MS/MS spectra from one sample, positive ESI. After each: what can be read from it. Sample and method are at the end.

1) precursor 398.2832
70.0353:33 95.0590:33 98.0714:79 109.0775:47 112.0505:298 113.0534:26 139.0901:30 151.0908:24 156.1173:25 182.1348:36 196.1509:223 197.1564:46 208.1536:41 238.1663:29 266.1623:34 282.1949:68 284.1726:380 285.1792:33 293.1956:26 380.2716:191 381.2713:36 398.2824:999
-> Losses from the precursor: H2O to 380.2716. Fragments with one fitting formula: 112.0505 C4H6N3O+. Formula: undetermined. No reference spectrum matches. RT 3.6 min.

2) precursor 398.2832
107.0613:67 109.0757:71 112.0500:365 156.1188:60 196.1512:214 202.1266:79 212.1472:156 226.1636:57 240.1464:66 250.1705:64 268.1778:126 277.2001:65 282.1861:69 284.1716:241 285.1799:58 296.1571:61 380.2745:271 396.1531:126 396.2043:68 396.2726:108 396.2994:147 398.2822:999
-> Fragments with one fitting formula: 112.0500 C4H6N3O+, 109.0757 C6H9N2+. Formula: undetermined. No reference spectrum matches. RT 3.7 min.

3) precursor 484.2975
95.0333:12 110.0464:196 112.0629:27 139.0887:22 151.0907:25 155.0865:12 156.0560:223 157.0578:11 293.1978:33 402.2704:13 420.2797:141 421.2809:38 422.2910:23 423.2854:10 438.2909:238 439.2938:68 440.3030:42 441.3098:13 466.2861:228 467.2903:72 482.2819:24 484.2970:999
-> Losses from the precursor: H2O to 466.2861, CH2O2 to 438.2909, CH2O2 + H2O to 420.2797. Formula: undetermined. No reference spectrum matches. RT 3.2 min.

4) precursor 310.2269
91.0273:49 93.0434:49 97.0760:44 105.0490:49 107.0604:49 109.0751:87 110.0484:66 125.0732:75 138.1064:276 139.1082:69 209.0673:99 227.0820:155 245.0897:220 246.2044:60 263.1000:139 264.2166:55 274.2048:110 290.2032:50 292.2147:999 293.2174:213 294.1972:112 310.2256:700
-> Losses from the precursor: H2O to 292.2147, 2 H2O to 274.2048. Formula: undetermined. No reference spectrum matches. RT 3.5 min.

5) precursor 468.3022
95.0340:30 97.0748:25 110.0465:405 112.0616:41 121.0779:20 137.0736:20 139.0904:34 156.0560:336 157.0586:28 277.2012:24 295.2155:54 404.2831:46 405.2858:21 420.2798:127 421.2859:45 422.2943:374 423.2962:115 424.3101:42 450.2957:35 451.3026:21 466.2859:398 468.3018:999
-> Losses from the precursor: CO2 to 424.3101, CH2O2 to 422.2943. Formula: undetermined. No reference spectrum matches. RT 3.4 min.

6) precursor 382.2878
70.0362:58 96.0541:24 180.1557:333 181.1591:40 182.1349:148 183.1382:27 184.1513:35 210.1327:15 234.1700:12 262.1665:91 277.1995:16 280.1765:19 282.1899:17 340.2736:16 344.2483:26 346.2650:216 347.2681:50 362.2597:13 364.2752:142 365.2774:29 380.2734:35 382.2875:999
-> Losses from the precursor: H2O to 364.2752, 2 H2O to 346.2650. Formula: undetermined. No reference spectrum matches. RT 3.6 min.

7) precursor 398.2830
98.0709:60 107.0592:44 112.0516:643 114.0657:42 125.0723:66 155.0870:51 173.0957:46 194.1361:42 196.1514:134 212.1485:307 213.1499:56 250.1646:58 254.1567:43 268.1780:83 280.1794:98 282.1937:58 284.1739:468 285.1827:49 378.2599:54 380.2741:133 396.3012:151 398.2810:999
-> Fragments with one fitting formula: 114.0657 C4H8N3O+, 98.0709 C4H8N3+. Formula: undetermined. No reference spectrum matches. RT 3.7 min.

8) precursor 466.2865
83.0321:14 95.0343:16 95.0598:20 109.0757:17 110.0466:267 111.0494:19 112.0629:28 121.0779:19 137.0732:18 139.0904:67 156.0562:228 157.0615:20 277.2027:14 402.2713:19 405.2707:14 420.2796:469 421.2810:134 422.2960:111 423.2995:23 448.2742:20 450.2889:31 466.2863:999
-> Losses from the precursor: CO2 to 422.2960, CH2O2 to 420.2796. Formula: undetermined. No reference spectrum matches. RT 3.5 min.

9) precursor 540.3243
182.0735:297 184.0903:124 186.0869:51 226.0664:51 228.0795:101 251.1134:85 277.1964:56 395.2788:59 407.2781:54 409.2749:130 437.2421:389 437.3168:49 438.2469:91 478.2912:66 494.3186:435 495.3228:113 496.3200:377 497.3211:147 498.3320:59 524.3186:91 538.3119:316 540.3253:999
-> Losses from the precursor: CH2O2 to 494.3186. Formula: undetermined. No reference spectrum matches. RT 3.6 min.

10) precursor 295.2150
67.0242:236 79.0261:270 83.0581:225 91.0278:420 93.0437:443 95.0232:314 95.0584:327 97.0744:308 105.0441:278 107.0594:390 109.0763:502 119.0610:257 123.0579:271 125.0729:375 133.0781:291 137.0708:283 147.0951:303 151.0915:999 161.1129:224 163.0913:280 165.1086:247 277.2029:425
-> Losses from the precursor: H2O to 277.2029. Fragments with one fitting formula: 109.0763 C6H9N2+, 105.0441 C6H5N2+, 95.0232 C4H3N2O+. Formula: undetermined. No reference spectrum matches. RT 3.9 min.

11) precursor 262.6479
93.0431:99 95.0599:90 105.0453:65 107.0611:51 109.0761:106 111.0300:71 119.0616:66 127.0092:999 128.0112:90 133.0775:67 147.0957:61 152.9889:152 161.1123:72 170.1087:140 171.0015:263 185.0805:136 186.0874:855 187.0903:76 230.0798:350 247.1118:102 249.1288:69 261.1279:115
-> Formula: undetermined. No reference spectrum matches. RT 3.6 min.

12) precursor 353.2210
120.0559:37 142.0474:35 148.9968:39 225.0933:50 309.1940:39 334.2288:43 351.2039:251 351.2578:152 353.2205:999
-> Best ion formula, uncertain: C20H30N2NaO2+. RT 3.7 min.

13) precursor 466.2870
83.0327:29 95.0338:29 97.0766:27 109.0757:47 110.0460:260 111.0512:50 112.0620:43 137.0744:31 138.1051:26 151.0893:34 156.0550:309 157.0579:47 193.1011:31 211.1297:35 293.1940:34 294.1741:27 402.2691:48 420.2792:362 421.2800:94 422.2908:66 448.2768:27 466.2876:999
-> Losses from the precursor: CH2O2 to 420.2792, CH2O2 + H2O to 402.2691. Fragments with one fitting formula: 156.0550 C9H6N3+, 109.0757 C6H9N2+, 97.0766 C5H9N2+. Formula: undetermined. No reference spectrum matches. RT 3.3 min.

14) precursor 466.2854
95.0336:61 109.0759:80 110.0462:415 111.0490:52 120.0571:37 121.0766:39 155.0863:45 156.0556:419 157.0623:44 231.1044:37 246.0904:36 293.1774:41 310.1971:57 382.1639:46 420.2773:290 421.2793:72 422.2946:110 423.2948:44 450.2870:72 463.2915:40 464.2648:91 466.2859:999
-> Losses from the precursor: CO2 to 422.2946, CH2O2 to 420.2773. Fragments with one fitting formula: 156.0556 C9H6N3+, 155.0863 C12H11+, 109.0759 C6H9N2+. Formula: undetermined. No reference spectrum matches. RT 3.3 min.

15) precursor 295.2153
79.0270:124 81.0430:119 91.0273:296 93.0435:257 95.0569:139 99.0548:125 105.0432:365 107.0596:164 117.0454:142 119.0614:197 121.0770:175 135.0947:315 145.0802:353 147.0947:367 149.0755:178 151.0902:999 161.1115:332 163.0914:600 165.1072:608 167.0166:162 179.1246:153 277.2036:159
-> Losses from the precursor: H2O to 277.2036. Fragments with one fitting formula: 107.0596 C6H7N2+. Formula: undetermined. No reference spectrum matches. RT 4.0 min.

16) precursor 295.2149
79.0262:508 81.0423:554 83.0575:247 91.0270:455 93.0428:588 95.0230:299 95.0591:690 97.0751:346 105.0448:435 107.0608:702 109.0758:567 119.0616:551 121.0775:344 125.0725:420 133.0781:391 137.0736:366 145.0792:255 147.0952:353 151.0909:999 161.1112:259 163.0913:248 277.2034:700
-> Losses from the precursor: H2O to 277.2034. Fragments with one fitting formula: 109.0758 C6H9N2+, 107.0608 C6H7N2+, 105.0448 C6H5N2+, 97.0751 C5H9N2+. Formula: undetermined. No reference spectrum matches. RT 3.8 min.

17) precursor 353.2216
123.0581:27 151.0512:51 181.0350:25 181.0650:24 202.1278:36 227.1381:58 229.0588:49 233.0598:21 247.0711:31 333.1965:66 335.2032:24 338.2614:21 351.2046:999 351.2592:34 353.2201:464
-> Best ion formula, uncertain: C20H30N2NaO2+. This scan alone may not settle the call. RT 3.9 min.

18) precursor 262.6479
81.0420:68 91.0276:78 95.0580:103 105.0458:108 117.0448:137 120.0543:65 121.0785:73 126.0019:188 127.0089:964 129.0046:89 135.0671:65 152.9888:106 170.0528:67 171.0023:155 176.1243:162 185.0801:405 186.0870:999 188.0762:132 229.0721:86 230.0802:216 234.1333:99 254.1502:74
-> Formula: undetermined. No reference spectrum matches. RT 3.6 min.

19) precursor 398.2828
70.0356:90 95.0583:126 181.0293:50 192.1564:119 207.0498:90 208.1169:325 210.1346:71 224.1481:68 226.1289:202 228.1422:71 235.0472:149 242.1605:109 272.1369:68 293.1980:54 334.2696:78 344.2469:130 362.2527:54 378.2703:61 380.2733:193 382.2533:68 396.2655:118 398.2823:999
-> Formula: undetermined. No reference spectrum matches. RT 3.6 min.

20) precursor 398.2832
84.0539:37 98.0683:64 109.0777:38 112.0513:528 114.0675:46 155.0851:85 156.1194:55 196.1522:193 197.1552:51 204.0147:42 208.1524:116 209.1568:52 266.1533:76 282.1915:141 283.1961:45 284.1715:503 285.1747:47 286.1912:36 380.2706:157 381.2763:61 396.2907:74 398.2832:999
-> Losses from the precursor: H2O to 380.2706. Fragments with one fitting formula: 155.0851 C12H11+. Formula: undetermined. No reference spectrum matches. RT 3.7 min.

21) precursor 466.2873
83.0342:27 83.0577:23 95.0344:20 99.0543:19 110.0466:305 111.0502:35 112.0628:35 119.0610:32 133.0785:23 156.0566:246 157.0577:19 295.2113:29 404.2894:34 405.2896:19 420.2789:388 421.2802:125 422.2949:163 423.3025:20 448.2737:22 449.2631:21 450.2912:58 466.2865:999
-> Losses from the precursor: CO2 to 422.2949. Fragments with one fitting formula: 95.0344 C3H3N4+. Formula: undetermined. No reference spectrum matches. RT 3.5 min.

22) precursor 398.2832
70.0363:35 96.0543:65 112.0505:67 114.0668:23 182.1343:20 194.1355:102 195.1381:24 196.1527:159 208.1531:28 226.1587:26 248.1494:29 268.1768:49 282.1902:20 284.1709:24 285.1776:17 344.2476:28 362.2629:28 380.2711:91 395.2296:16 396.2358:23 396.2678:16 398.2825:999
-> Losses from the precursor: H2O to 380.2711. Fragments with one fitting formula: 112.0505 C4H6N3O+. Formula: undetermined. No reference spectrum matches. RT 3.4 min.

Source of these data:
Organism listed for the study: Several mushrooms species
Mass spectrometer: impact HD
Run details: setting: wild collected, mushroom festival, rural; extract: methanol; material: mushroom fruiting body tissue
Title: Mount Pisgah Mushrooms 2019 Samples
